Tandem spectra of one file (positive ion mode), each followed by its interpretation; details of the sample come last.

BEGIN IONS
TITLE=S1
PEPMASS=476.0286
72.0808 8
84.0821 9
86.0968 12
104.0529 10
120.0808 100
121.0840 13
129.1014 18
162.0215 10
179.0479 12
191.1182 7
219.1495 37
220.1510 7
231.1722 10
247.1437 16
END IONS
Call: Fragments with one fitting formula: 86.0968 C5H12N+, 72.0808 C4H10N+. Eluted at 3.8 min.

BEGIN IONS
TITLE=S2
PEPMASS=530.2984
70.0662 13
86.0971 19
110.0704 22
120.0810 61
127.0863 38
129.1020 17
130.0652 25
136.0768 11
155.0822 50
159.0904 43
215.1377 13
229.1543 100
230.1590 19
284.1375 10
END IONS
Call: Fragments: 229.1543 C11H21N2O3+, 155.0822 C7H11N2O2+, 130.0652 C9H8N+, 127.0863 C6H11N2O+. Best ion formula, uncertain: C27H40N5O6+. Confidence 0.79. Eluted at 3.8 min.
Chance of each structure for C27H39N5O6 [M+H]+: CC(C)CC(NC(=O)C1CCCN1C(=O)C(Cc1ccccc1)NC(=O)C1CCCN1C(=O)CN)C(=O)O: 0.11; CCC(C)C(NC(=O)C1CCCN1C(=O)C(Cc1ccccc1)NC(=O)C1CCCN1C(=O)CN)C(=O)O: 0.09; CCC(C)C(NC(=O)C1CCCN1C(=O)CNC(=O)C1CCCN1C(=O)C(N)Cc1ccccc1)C(=O)O: 0.04; CC=C(NC(=O)C(C)N)C(=O)NC(Cc1ccccc1)C(=O)N1CCCC1C(=O)NC(CC(C)C)C(=O)O (in silico): 0.04; CCC(C)C(NC(=O)C1CCCN1C(=O)C(Cc1ccccc1)NC(=O)CNC(=O)C1CCCN1)C(=O)O (in silico): 0.04; not listed: 0.68

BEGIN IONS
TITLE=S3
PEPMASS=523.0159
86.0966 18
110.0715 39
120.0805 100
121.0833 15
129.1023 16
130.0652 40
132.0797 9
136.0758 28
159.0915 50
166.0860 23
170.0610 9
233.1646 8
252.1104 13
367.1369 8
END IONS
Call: Fragments with one fitting formula: 159.0915 C10H11N2+, 136.0758 C8H10NO+, 130.0652 C9H8N+, 86.0966 C5H12N+. Possible markers: 159.0915 (tryptophan immonium), 136.0758 (tyrosine immonium), 130.0652 (indole methylene). Eluted at 3.8 min.

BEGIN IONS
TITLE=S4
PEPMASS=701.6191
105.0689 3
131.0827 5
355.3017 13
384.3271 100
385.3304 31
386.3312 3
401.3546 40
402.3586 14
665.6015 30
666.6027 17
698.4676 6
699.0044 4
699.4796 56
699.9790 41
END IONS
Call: Fragments: 401.3546 C26H45N2O+, 384.3271 C26H42NO+. Best ion formula, uncertain: C44H81N2O4+. Confidence 0.64. Eluted at 9.1 min.
Chance of each structure for C44H80N2O4 [M+H]+: CCCCCCC(O)CCCCCCCCCCC(=O)NCc1cccc(CNC(=O)CCCCCCCCCCC(O)CCCCCC)c1: 0.30; CCCCCCC(O)CCCCCCCCCCC(=O)NCc1ccc(CNC(=O)CCCCCCCCCCC(O)CCCCCC)cc1: 0.04; not listed: 0.66

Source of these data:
Source: Mus musculus
MS platform: impact
Study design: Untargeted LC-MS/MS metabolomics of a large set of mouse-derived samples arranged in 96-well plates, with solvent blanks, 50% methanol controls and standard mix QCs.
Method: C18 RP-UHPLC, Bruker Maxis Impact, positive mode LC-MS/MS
